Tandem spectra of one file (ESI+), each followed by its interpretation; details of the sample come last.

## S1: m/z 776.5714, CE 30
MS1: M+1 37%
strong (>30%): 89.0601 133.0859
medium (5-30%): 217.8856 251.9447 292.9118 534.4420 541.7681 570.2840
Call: Small ions: 133.0859 C6H13O3+, 89.0601 C4H9O2+. Often a marker: 133.0859 (polyethylene glycol unit), 89.0601 (polyethylene glycol unit); isomers are possible. Formula: undetermined. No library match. RT = 4.9 min

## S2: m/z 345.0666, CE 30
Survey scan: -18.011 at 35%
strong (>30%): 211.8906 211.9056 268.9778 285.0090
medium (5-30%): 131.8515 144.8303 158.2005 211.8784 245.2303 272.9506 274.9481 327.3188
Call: Likely inorganic or metal-containing ion. Estimated probability 0.65. RT = 4.9 min

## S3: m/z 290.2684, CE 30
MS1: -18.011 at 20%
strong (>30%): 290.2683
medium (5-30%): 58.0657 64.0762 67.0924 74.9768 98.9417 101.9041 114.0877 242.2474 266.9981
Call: Ion formula probably C16H36NO3+. RT = 4.9 min

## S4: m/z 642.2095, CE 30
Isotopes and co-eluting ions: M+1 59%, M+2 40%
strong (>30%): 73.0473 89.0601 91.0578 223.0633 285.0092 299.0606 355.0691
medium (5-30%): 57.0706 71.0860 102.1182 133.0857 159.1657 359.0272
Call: Likely siloxane background ion. Estimated probability 0.95. RT = 4.9 min

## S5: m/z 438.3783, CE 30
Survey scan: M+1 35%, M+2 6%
strong (>30%): 89.0600 133.0858
medium (5-30%): 159.0884 177.1115 197.8596 207.0972 239.1487 [C10H23O6+] 374.2021
weak (<5%): 175.0360
Call: Ion C23H52NO6+, likely [M+NH4]+ of C23H48O6; structure open. Likely class: Organooxygen compounds. Estimated probability 0.87. RT = 4.9 min.
Candidates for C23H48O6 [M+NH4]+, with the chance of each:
2-[2-[2-[2-(2-tridecoxyethoxy)ethoxy]ethoxy]ethoxy]ethanol, CCCCCCCCCCCCCOCCOCCOCCOCCOCCO, p=13%
CCCCCCCCCCCC(C)OCCOCCOCCOCCOCCO (in silico), p=8%
CCCCCCCC(CCCCC)OCCOCCOCCOCCOCCO, p=3%
none of these, p=76%

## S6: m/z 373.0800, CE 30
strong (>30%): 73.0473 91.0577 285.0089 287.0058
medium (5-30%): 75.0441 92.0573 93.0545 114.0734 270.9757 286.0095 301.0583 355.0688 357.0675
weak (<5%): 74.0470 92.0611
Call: Likely siloxane background ion. Estimated probability 0.95. The spectrum may be mixed. RT = 4.9 min

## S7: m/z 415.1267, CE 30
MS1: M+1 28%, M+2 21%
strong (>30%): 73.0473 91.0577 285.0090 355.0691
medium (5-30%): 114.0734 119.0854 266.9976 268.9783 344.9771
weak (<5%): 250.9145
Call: Likely siloxane background ion. Estimated probability 0.95. RT = 4.9 min

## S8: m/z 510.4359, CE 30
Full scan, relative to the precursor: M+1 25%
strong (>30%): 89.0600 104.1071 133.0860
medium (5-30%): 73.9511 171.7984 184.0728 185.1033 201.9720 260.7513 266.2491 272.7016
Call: Composition C27H60NO7+; not identified further. A better scan would help confirm this. Estimated probability 0.94. RT = 4.9 min

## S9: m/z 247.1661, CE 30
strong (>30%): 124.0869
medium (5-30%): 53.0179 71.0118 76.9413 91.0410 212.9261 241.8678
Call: The ion at 124.0869 would be the monomer if this is a proton-bound dimer. Small ions: 124.0869 C6H10N3+. Tentative formulas, best first: C12H19N6+ (38% of fragment height). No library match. RT = 4.9 min

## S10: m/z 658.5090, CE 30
strong (>30%): 89.0600 [C4H9O2+] 133.0857 [C6H13O3+] 210.1877
medium (5-30%): 73.0652 [C4H9O+] 87.0444 [C4H7O2+] 177.1118 [C8H17O4+]
weak (<5%): 157.9072 405.2587
Call: Ion C33H72NO11+, likely [M+NH4]+ of C33H68O11; structure open. Likely class: Organooxygen compounds. Estimated probability 0.75. The spectrum may be mixed. RT = 4.9 min.
Candidates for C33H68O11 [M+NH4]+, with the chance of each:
C13-Alcohol-10-ethoxylate, CCCCCCCCCCCCCOCCOCCOCCOCCOCCOCCOCCOCCOCCOCCO, p=15%
CCCCCCCCCCCC(C)OCCOCCOCCOCCOCCOCCOCCOCCOCCOCCO, p=15%
CC(C)CCCCCCCCCCOCCOCCOCCOCCOCCOCCOCCOCCOCCOCCO, p=5%
none of these, p=65%

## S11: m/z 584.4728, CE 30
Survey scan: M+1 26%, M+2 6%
strong (>30%): 89.0601 [C4H9O2+] 133.0858 [C6H13O3+]
medium (5-30%): 177.1116 [C8H17O4+]
weak (<5%): 125.0715 152.9285 341.0995
Call: Ion formula probably C30H66NO9+. A better scan would help confirm this. Estimated probability 0.73. RT = 4.9 min.
Candidates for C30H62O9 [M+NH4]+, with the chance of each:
CCCCCCCCCCCCCCOCCOCCOCCOCCOCCOCCOCCOCCO, p=29%
none of these, p=71%

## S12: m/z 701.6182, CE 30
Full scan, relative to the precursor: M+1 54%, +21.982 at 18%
strong (>30%): 384.3250
medium (5-30%): 105.0699 [C8H9+] 117.0698 [C9H9+] 131.0855 [C10H11+] 145.1011 [C11H13+] 355.2981 367.2991 [C26H39O+] 401.3517
weak (<5%): 122.0965 [C8H12N+]
Call: Ion formula probably C44H81N2O4+. Likely class: Fatty Acyls. Estimated probability 0.67. RT = 4.9 min.
Candidates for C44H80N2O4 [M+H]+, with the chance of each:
CCCCCCC(O)CCCCCCCCCCC(=O)NCc1cccc(CNC(=O)CCCCCCCCCCC(O)CCCCCC)c1, p=32%
none of these, p=68%

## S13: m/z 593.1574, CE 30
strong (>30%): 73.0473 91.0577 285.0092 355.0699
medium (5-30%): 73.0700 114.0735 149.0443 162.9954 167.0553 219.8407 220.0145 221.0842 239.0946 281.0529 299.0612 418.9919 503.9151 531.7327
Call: Likely siloxane background ion. Estimated probability 0.95. RT = 4.9 min

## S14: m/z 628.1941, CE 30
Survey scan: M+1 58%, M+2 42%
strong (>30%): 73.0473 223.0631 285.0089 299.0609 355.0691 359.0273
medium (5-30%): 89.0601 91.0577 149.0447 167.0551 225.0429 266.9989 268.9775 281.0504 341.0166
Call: Small ions: 149.0447 C5H9O5+, 89.0601 C4H9O2+. Formula: undetermined. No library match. RT = 4.9 min

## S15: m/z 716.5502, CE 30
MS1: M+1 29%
strong (>30%): 89.0601 [C4H9O2+] 133.0857 [C6H13O3+] 211.9048
medium (5-30%): 57.0704 [C4H9+] 87.0444 [C4H7O2+] 95.0307 96.0252 177.1119 [C8H17O4+] 261.7972 657.4386
Call: Tentatively CCCCCCCCCCCCCCOCCOCCOCCOCCOCCOCCOCCOCCOCCOCCOCCO or a related isomer (C36H74O12, [M+NH4]+). Likely class: Organooxygen compounds. Estimated probability 0.51. RT = 4.9 min.
Candidates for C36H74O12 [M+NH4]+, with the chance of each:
CCCCCCCCCCCCCCOCCOCCOCCOCCOCCOCCOCCOCCOCCOCCOCCO, p=35%
none of these, p=65%

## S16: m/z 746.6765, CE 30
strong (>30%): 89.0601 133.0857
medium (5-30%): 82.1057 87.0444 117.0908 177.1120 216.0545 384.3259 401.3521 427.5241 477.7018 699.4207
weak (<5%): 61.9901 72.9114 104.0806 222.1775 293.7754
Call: Small ions: 133.0857 C6H13O3+, 117.0908 C6H13O2+, 89.0601 C4H9O2+, 87.0444 C4H7O2+. Often a marker: 133.0857 (polyethylene glycol unit), 89.0601 (polyethylene glycol unit); isomers are possible. Formula: undetermined. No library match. The spectrum may be mixed. RT = 4.9 min

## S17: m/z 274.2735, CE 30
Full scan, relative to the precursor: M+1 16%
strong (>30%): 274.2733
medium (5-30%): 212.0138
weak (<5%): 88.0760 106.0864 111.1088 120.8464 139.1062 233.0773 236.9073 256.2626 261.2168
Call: Composition C16H36NO2+; not identified further. RT = 4.9 min

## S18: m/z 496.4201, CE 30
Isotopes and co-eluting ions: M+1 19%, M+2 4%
strong (>30%): 89.0601 133.0858
medium (5-30%): 87.0444 [C4H7O2+] 177.1119 283.1758 [C12H27O7+]
weak (<5%): 52.9025 57.0706 [C4H9+] 152.9988 161.8855 266.8374
Call: Ion C26H58NO7+, likely [M+NH4]+ of C26H54O7; structure open. Estimated probability 0.88. RT = 4.9 min.
Candidates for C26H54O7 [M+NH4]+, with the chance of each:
3,6,9,12,15,18-Hexaoxadotriacontan-1-ol, CCCCCCCCCCCCCCOCCOCCOCCOCCOCCOCCO, p=30%
CCCCCCCCCCCCC(C)OCCOCCOCCOCCOCCOCCO (in silico), p=7%
none of these, p=63%

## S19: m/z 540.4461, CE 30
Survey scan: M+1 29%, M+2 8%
strong (>30%): 89.0600 133.0857
medium (5-30%): 87.0446 [C4H7O2+] 177.1117 327.1992
weak (<5%): 76.1118 103.0506
Call: Tentatively CCCCCCCCCCCCCCOCCOCCOCCOCCOCCOCCOCCO or a related isomer (C28H58O8, [M+NH4]+). Likely class: Organooxygen compounds. Estimated probability 0.51. RT = 4.9 min.
Candidates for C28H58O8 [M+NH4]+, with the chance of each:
CCCCCCCCCCCCCCOCCOCCOCCOCCOCCOCCOCCO, p=36%
none of these, p=64%

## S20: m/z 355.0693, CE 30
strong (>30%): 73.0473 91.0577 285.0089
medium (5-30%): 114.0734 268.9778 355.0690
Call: Likely siloxane background ion. Estimated probability 0.95. RT = 4.9 min

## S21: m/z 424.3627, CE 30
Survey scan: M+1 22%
strong (>30%): 89.0601 133.0858
medium (5-30%): 161.8879 177.1127 239.1485 [C10H23O6+] 308.2169 393.9261
Call: [M+NH4]+ of C22H46O6; probably Laureth-5, CCCCCCCCCCCCOCCOCCOCCOCCOCCO or a near isomer. Likely class: Organooxygen compounds. Estimated probability 0.75. RT = 4.9 min.
Candidates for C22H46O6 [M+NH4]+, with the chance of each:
Laureth-5, CCCCCCCCCCCCOCCOCCOCCOCCOCCO, p=47%
CCCCCCCCCCC(C)OCCOCCOCCOCCOCCO, p=17%
CCCCCCCCCC(CC)OCCOCCOCCOCCOCCO, p=9%
CCCCCCCC(CCCC)OCCOCCOCCOCCOCCO, p=4%
none of these, p=23%

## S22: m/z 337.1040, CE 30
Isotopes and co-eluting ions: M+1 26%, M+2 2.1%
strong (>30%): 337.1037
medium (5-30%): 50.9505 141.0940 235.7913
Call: Ion formula probably C18H18NaO5+. This ion alone may not settle the call. RT = 4.9 min

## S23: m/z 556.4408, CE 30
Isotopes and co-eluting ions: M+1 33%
strong (>30%): 89.0601 [C4H9O2+] 133.0857 [C6H13O3+]
medium (5-30%): 79.9116 161.8729 177.1117 [C8H17O4+] 385.4240
Call: Tentatively Octaethylene glycol monododecyl ether, CCCCCCCCCCCCOCCOCCOCCOCCOCCOCCOCCOCCO or a related isomer (C28H58O9, [M+NH4]+). Likely class: Organooxygen compounds. Estimated probability 0.52. RT = 4.9 min.
Candidates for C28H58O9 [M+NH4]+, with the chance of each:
Octaethylene glycol monododecyl ether, CCCCCCCCCCCCOCCOCCOCCOCCOCCOCCOCCOCCO, p=41%
none of these, p=59%

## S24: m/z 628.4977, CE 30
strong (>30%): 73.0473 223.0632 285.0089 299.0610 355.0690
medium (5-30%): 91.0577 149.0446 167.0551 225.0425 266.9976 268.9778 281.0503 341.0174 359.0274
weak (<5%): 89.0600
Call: Likely siloxane background ion. Estimated probability 0.95. The spectrum may be mixed. RT = 4.9 min

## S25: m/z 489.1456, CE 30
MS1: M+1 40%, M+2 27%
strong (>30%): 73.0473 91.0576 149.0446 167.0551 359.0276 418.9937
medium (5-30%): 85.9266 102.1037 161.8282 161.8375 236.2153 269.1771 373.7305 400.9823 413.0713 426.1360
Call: Likely siloxane background ion. Estimated probability 0.95. RT = 4.9 min

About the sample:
Acquired on: Thermo Q Exactive HF-X Orbitrap
Run details: method: reversed phase C30, polarity switching; run type: pooled QC; sec fraction: QC Pool; chromatography: Reversed phase; Thermo Accucore C30 (150 x 2.1 mm, 2.6 µm); material: Blood (plasma); sample source: Plasma VLDL Fraction
Title: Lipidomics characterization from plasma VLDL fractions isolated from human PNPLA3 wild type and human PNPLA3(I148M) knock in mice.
